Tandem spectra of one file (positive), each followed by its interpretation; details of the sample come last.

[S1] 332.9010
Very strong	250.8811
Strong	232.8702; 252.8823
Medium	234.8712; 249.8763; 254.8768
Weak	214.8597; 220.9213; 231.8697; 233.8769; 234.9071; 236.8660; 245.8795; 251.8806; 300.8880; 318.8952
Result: Reads as inorganic or metal-containing ion. (p = 0.80). tR 704 s.

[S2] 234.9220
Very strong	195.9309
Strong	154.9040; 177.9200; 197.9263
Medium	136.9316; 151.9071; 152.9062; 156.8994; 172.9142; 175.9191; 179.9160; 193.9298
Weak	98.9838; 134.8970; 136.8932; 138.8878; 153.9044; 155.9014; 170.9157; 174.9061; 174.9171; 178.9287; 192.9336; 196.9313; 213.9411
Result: Reads as inorganic or metal-containing ion. (p = 0.80). tR 697 s.

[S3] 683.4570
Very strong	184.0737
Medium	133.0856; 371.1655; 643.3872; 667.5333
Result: Reads as siloxane background ion. A better scan would help confirm this. (p = 0.93). tR 503 s.

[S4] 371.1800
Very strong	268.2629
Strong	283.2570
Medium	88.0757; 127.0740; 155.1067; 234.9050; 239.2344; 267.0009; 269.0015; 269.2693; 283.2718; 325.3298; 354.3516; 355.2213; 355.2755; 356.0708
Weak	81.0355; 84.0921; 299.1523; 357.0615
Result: Reads as siloxane background ion. A better scan would help confirm this. (p = 0.93). tR 520 s.

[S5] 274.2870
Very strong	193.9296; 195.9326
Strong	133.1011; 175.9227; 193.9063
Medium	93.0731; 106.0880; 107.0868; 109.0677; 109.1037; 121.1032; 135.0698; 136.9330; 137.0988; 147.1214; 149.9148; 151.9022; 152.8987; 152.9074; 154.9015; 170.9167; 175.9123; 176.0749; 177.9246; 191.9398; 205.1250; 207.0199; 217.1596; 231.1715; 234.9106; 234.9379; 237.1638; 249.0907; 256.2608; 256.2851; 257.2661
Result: Reads as inorganic or metal-containing ion. A better scan would help confirm this. (p = 0.78). tR 322 s.

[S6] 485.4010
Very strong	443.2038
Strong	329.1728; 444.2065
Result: Reads as siloxane background ion. A better scan would help confirm this. (p = 0.93). tR 647 s.

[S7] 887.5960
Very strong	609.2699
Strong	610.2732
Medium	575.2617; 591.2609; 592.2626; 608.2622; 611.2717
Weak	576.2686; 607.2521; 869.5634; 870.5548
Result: Reads as siloxane background ion. A better scan would help confirm this. (p = 0.93). tR 659 s.

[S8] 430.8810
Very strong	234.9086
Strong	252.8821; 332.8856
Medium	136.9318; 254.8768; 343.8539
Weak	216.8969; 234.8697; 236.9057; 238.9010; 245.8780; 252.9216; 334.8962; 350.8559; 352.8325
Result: Reads as inorganic or metal-containing ion. (p = 0.80). tR 701 s.

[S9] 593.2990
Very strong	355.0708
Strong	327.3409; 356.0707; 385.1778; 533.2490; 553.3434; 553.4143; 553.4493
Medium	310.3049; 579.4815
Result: Reads as siloxane background ion. A better scan would help confirm this. (p = 0.93). tR 598 s.

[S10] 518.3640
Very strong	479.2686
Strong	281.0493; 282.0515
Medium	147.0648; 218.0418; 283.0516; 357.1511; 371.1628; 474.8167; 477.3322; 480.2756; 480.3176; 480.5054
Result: Reads as siloxane background ion. A better scan would help confirm this. (p = 0.93). tR 628 s.

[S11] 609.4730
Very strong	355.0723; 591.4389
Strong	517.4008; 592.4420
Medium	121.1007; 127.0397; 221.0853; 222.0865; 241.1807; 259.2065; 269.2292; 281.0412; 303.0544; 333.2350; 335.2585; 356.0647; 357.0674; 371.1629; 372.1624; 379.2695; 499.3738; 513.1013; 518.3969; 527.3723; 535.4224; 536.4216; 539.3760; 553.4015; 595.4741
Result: Reads as siloxane background ion. A better scan would help confirm this. (p = 0.93). tR 522 s.

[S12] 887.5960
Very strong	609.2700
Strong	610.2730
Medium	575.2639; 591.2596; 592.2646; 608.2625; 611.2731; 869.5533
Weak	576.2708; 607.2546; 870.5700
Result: Reads as siloxane background ion. A better scan would help confirm this. (p = 0.93). tR 687 s.

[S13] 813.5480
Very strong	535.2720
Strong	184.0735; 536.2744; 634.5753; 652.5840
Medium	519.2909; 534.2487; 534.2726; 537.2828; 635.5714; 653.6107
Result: Reads as siloxane background ion. A better scan would help confirm this. (p = 0.89). tR 610 s.

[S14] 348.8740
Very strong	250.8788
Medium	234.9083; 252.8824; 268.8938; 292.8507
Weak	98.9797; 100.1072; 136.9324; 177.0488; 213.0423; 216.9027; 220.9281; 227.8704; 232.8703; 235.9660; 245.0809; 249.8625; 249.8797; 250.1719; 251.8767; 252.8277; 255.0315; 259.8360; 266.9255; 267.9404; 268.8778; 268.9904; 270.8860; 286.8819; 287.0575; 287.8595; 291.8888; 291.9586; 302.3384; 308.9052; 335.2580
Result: Reads as inorganic or metal-containing ion. (p = 0.80). tR 705 s.

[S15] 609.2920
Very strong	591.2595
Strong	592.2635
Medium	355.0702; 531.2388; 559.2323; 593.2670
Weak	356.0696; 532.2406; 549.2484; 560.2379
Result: Reads as siloxane background ion. A better scan would help confirm this. (p = 0.93). tR 579 s.

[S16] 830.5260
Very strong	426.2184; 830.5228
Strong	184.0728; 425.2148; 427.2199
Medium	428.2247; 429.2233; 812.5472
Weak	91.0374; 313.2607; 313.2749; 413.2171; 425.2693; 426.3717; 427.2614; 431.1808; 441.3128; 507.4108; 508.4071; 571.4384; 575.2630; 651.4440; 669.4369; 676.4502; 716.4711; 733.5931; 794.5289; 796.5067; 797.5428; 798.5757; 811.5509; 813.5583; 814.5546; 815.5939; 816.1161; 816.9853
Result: Best ion formula, uncertain: C45H78NNaO9P+. Another ion of the same compound would help confirm this. (p = 0.51). tR 525 s.

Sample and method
Source: Camellia sinensis
This injection: material: green tea
Project: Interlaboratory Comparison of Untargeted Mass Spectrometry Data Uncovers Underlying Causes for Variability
